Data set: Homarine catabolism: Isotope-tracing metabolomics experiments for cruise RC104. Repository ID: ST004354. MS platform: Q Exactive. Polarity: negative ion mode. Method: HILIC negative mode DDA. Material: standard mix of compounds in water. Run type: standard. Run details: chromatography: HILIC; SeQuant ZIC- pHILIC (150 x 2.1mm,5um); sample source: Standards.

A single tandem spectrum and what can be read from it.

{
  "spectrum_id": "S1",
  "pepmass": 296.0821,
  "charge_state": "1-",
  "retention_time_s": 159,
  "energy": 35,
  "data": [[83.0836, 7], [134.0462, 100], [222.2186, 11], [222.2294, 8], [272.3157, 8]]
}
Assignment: [M-H]- of C11H15N5O3S; a weak lead is 5'-methylthioadenosine, CSCC1OC(n2cnc3c(N)ncnc32)C(O)C1O or something close to it.
Possible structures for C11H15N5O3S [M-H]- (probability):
  5'-methylthioadenosine, CSCC1OC(n2cnc3c(N)ncnc32)C(O)C1O: 47%
  CSC1C(O)C(CO)OC1n1cnc2c(N)ncnc21: 5%
  not listed: 48%
Peak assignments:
  m/z 134.0462 C5H4N5-
